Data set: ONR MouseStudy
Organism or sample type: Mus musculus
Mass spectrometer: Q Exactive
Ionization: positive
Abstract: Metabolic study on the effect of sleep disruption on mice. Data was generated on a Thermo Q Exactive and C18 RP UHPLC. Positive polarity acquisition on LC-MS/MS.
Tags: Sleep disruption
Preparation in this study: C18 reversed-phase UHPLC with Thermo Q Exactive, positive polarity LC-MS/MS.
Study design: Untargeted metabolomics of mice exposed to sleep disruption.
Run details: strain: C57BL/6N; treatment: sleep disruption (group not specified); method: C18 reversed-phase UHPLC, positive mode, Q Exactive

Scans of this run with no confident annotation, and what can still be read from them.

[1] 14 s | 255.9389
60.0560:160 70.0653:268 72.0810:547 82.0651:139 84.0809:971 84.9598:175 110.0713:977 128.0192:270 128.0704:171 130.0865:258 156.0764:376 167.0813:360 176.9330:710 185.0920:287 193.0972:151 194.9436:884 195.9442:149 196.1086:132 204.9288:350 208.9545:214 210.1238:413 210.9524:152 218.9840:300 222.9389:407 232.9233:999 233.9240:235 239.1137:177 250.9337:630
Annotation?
Reads as inorganic or metal-containing ion. Confidence 0.80.

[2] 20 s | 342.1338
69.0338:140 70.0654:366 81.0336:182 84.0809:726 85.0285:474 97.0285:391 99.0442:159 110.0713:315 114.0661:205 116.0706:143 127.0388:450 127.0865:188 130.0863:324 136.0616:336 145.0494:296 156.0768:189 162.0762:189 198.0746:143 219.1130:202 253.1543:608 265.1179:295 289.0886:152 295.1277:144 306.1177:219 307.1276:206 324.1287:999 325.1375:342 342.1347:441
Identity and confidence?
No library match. No confident formula. Fragments with one fitting formula: 116.0706 C5H10NO2+, 85.0285 C4H5O2+, 84.0809 C5H10N+, 70.0654 C4H8N+, 69.0338 C4H5O+. Commonly read as 84.0809 (lysine or pipecolate immonium), 70.0654 (proline immonium), though other structures fit.

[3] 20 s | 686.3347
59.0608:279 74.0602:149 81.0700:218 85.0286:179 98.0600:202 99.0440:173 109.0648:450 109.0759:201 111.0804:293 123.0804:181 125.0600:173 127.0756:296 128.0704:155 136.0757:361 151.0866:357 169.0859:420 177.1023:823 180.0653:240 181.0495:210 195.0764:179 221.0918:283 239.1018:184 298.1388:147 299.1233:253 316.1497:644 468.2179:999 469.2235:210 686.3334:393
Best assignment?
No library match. No confident formula. Fragments with one fitting formula: 125.0600 C7H9O2+, 109.0759 C6H9N2+, 85.0286 C4H5O2+, 81.0700 C6H9+, 74.0602 C3H8NO+, 59.0608 C2H7N2+.

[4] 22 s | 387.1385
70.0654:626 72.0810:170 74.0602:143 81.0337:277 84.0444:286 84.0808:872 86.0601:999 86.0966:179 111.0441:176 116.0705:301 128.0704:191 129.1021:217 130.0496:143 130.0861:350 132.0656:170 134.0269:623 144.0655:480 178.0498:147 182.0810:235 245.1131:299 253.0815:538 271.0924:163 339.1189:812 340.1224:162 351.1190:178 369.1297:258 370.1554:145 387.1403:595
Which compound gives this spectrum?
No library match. Formula candidates: C16H23N2O9+ 0.70. If right, neutral C16H22N2O9, [M+H]+. If C16H23N2O9+: peaks explained: 369.1297 C16H21N2O8+, 351.1190 C16H19N2O7+, 339.1189 C15H19N2O7+, 271.0924 C11H15N2O6+, 253.0815 C11H13N2O5+, 245.1131 C10H17N2O5+, 182.0810 C9H12NO3+, 178.0498 C9H8NO3+, 144.0655 C6H10NO3+, 132.0656 C5H10NO3+, 130.0861 C6H12NO2+, 130.0496 C5H8NO3+, 129.1021 C6H13N2O+, 128.0704 C6H10NO2+, 116.0705 C5H10NO2+, 111.0441 C6H7O2+, 86.0966 C5H12N+, 86.0601 C4H8NO+, 84.0808 C5H10N+, 84.0444 C4H6NO+, 81.0337 C5H5O+, 74.0602 C3H8NO+, 72.0810 C4H10N+, 70.0654 C4H8N+. Neutral losses: H2O to 369.1297, 2 H2O to 351.1190.

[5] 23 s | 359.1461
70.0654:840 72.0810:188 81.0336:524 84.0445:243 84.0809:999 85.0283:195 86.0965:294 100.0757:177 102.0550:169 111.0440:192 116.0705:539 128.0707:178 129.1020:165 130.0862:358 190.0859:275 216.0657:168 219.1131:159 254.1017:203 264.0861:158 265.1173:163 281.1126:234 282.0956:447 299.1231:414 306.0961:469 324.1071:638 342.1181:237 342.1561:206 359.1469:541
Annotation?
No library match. Formula candidates: C15H23N2O8+ 0.39. Fragments with one fitting formula: 116.0705 C5H10NO2+, 102.0550 C4H8NO2+, 86.0965 C5H12N+, 85.0283 C4H5O2+, 84.0809 C5H10N+, 84.0445 C4H6NO+, 72.0810 C4H10N+, 70.0654 C4H8N+. Commonly read as 86.0965 (leucine or isoleucine immonium), 84.0809 (lysine or pipecolate immonium), 84.0445 (glutamate or glutamine fragment), though other structures fit.

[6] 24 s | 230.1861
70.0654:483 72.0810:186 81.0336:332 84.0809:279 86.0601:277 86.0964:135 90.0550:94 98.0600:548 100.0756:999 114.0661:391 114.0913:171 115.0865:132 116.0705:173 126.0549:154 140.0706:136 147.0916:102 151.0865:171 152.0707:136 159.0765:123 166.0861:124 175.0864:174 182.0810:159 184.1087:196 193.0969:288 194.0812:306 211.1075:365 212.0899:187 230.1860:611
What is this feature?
Tentative composition C11H24N3O2+. Confidence 0.56.
Annotated peaks: m/z 230.1860 precursor; m/z 126.0549 C6H8NO2+; m/z 116.0705 C5H10NO2+; m/z 115.0865 C5H11N2O+; m/z 114.0913 C6H12NO+; m/z 114.0661 C4H8N3O+; m/z 100.0756 C5H10NO+; m/z 98.0600 C5H8NO+; m/z 90.0550 C3H8NO2+; m/z 86.0964 C5H12N+; m/z 86.0601 C4H8NO+; m/z 84.0809 C5H10N+; m/z 81.0336 C5H5O+; m/z 72.0810 C4H10N+; m/z 70.0654 C4H8N+

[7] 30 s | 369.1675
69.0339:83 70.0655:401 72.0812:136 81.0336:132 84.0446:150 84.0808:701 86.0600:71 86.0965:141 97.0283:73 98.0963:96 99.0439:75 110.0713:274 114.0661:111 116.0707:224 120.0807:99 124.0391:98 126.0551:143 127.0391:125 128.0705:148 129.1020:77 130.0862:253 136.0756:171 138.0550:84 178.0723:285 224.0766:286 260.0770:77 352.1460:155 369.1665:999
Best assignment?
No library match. No confident formula. Fragments with one fitting formula: 120.0807 C8H10N+, 116.0707 C5H10NO2+, 98.0963 C6H12N+, 86.0965 C5H12N+, 86.0600 C4H8NO+, 84.0808 C5H10N+, 84.0446 C4H6NO+, 72.0812 C4H10N+, 70.0655 C4H8N+, 69.0339 C4H5O+. Commonly read as 86.0965 (leucine or isoleucine immonium), 84.0808 (lysine or pipecolate immonium), 84.0446 (glutamate or glutamine fragment), though other structures fit.

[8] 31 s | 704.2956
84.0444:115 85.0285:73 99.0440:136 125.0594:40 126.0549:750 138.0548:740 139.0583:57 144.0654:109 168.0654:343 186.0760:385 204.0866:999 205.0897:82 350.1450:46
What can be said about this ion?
Tentative composition C28H50NO19+. Confidence 0.53.
Annotated peaks: m/z 350.1450 C14H24NO9+; m/z 204.0866 C8H14NO5+; m/z 186.0760 C8H12NO4+; m/z 168.0654 C8H10NO3+; m/z 144.0654 C6H10NO3+; m/z 138.0548 C7H8NO2+; m/z 126.0549 C6H8NO2+; m/z 125.0594 C7H9O2+; m/z 99.0440 C5H7O2+; m/z 85.0285 C4H5O2+; m/z 84.0444 C4H6NO+

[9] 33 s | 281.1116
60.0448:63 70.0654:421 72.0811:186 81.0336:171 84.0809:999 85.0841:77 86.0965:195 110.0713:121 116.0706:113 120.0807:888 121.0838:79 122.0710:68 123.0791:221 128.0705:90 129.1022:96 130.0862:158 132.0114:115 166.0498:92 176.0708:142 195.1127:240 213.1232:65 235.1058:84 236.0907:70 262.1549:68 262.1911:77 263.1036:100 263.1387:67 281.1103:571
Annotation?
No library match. Formula candidates: C13H17N2O5+ 0.78. If right, neutral C13H16N2O5, [M+H]+. If C13H17N2O5+: fragments: 263.1036 C13H15N2O4+, 236.0907 C12H14NO4+, 195.1127 C10H15N2O2+, 176.0708 C10H10NO2+, 166.0498 C8H8NO3+, 130.0862 C6H12NO2+, 129.1022 C6H13N2O+, 128.0705 C6H10NO2+, 120.0807 C8H10N+, 116.0706 C5H10NO2+, 86.0965 C5H12N+, 84.0809 C5H10N+, 81.0336 C5H5O+, 72.0811 C4H10N+, 70.0654 C4H8N+, 60.0448 C2H6NO+. Neutral losses: C3H2O3 to 195.1127.

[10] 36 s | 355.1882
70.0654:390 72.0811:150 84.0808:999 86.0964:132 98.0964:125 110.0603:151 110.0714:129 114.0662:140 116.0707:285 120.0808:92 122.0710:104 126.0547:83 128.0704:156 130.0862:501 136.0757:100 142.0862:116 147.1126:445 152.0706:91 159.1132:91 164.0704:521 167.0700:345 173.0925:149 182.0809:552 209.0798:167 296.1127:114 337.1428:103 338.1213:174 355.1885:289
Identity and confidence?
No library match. No confident formula. Fragments with one fitting formula: 147.1126 C6H15N2O2+, 120.0808 C8H10N+, 116.0707 C5H10NO2+, 110.0603 C6H8NO+, 98.0964 C6H12N+, 86.0964 C5H12N+, 84.0808 C5H10N+, 72.0811 C4H10N+, 70.0654 C4H8N+. Commonly read as 84.0808 (lysine or pipecolate immonium), 70.0654 (proline immonium), though other structures fit.

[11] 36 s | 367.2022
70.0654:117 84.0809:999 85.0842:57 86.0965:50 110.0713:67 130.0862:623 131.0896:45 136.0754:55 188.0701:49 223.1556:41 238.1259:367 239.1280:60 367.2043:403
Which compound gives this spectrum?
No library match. No confident formula. Fragments with one fitting formula: 86.0965 C5H12N+, 84.0809 C5H10N+, 70.0654 C4H8N+. Commonly read as 84.0809 (lysine or pipecolate immonium), though other structures fit.

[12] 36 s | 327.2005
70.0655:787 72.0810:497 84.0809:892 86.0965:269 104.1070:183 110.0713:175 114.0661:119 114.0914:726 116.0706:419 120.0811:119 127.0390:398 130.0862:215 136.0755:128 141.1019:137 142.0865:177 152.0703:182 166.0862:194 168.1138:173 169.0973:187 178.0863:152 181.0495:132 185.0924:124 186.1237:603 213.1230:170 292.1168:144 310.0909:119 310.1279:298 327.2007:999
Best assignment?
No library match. No confident formula. Fragments with one fitting formula: 142.0865 C7H12NO2+, 120.0811 C8H10N+, 116.0706 C5H10NO2+, 104.1070 C5H14NO+, 86.0965 C5H12N+, 84.0809 C5H10N+, 72.0810 C4H10N+, 70.0655 C4H8N+. Commonly read as 104.1070 (choline), 86.0965 (leucine or isoleucine immonium), 84.0809 (lysine or pipecolate immonium), though other structures fit.

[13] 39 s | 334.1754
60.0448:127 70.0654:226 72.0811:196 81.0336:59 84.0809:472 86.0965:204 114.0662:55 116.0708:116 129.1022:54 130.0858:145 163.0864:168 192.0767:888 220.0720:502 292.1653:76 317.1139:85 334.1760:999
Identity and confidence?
Tentative composition C17H24N3O4+. This spectrum alone may not be enough to confirm it. Confidence 0.64.
Annotated peaks: m/z 334.1760 precursor; m/z 292.1653 C15H22N3O3+; m/z 220.0720 C10H10N3O3+; m/z 192.0767 C9H10N3O2+; m/z 163.0864 C9H11N2O+; m/z 130.0858 C6H12NO2+; m/z 129.1022 C6H13N2O+; m/z 116.0708 C5H10NO2+; m/z 114.0662 C4H8N3O+; m/z 86.0965 C5H12N+; m/z 84.0809 C5H10N+; m/z 81.0336 C5H5O+; m/z 72.0811 C4H10N+; m/z 70.0654 C4H8N+; m/z 60.0448 C2H6NO+

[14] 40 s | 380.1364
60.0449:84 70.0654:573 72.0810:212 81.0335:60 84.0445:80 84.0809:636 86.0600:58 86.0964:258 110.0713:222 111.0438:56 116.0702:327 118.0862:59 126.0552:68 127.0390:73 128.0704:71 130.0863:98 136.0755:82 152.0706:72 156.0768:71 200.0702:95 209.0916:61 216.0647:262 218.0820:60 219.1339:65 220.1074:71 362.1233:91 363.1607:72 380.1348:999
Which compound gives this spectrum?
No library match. Formula candidates: C17H23N3O5P+ 0.12. Fragments with one fitting formula: 118.0862 C5H12NO2+, 116.0702 C5H10NO2+, 86.0964 C5H12N+, 86.0600 C4H8NO+, 84.0809 C5H10N+, 84.0445 C4H6NO+, 72.0810 C4H10N+, 70.0654 C4H8N+, 60.0449 C2H6NO+. Commonly read as 86.0964 (leucine or isoleucine immonium), 84.0809 (lysine or pipecolate immonium), 70.0654 (proline immonium), though other structures fit.

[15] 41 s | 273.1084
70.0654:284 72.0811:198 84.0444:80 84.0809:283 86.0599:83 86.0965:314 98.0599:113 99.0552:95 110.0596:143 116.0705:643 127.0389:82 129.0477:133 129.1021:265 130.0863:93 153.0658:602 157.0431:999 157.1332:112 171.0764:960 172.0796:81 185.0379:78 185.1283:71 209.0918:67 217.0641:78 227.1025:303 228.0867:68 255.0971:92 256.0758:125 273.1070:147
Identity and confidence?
The ion is C11H17N2O6+. Likely class: Carboxylic acids and derivatives. Confidence 0.99.
Annotated peaks: m/z 273.1070 precursor; m/z 255.0971 C11H15N2O5+; m/z 228.0867 C10H14NO5+; m/z 227.1025 C10H15N2O4+; m/z 209.0918 C10H13N2O3+; m/z 185.1283 C9H17N2O2+; m/z 171.0764 C7H11N2O3+; m/z 157.1332 C8H17N2O+; m/z 153.0658 C7H9N2O2+; m/z 130.0863 C6H12NO2+; m/z 129.1021 C6H13N2O+; m/z 127.0389 C6H7O3+; m/z 116.0705 C5H10NO2+; m/z 110.0596 C6H8NO+; m/z 99.0552 C4H7N2O+; m/z 98.0599 C5H8NO+; m/z 86.0965 C5H12N+; m/z 86.0599 C4H8NO+; m/z 84.0809 C5H10N+; m/z 84.0444 C4H6NO+; m/z 72.0811 C4H10N+; m/z 70.0654 C4H8N+

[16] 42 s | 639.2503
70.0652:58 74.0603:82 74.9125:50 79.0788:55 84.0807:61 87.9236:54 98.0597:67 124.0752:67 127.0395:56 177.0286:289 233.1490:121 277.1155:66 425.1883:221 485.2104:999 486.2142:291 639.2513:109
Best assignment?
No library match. No confident formula. Fragments with one fitting formula: 127.0395 C6H7O3+, 84.0807 C5H10N+, 74.0603 C3H8NO+, 70.0652 C4H8N+.

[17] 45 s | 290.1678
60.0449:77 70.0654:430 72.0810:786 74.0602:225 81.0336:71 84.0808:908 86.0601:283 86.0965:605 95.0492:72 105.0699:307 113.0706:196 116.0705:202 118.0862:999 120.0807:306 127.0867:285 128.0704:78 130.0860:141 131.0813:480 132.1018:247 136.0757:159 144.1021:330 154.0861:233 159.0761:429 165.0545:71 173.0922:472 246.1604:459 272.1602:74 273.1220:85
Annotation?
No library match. No confident formula. Fragments with one fitting formula: 120.0807 C8H10N+, 118.0862 C5H12NO2+, 105.0699 C8H9+, 86.0965 C5H12N+, 86.0601 C4H8NO+, 84.0808 C5H10N+, 74.0602 C3H8NO+, 72.0810 C4H10N+, 70.0654 C4H8N+, 60.0449 C2H6NO+. Commonly read as 120.0807 (phenylalanine immonium), 86.0965 (leucine or isoleucine immonium), 84.0808 (lysine or pipecolate immonium), though other structures fit.

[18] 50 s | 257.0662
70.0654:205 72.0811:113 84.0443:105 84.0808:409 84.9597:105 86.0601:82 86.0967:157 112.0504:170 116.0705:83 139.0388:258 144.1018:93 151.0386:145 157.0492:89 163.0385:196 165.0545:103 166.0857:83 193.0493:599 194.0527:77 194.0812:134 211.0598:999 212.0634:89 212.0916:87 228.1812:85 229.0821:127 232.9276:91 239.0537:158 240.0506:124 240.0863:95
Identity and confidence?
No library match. No confident formula. Neutral losses: CH2O2 + H2O to 193.0493. Fragments with one fitting formula: 86.0601 C4H8NO+, 84.0443 C4H6NO+, 70.0654 C4H8N+. Commonly read as 70.0654 (proline immonium), though other structures fit.

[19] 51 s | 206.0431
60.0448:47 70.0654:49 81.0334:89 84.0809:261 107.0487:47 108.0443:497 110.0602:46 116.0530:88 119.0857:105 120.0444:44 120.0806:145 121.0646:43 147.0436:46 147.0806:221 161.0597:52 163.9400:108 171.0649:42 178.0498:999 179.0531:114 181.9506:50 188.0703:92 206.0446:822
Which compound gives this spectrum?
Ion C10H8NO4+, likely [M+H]+ of C10H7NO4; structure open. Confidence 0.75.
Annotated peaks: m/z 206.0446 precursor; m/z 178.0498 C9H8NO3+; m/z 147.0436 C9H7O2+; m/z 120.0444 C7H6NO+; m/z 108.0443 C6H6NO+; m/z 107.0487 C7H7O+; m/z 81.0334 C5H5O+
Candidates for C10H7NO4 [M+H]+, with the chance of each: xanthurenic acid, O=C(O)c1cc(O)c2cccc(O)c2n1, p=0.18; (8-hydroxy-4-oxo-1H-quinolin-2-yl) formate, O=COc1cc(=O)c2cccc(O)c2[nH]1, p=0.03; something else, p=0.79
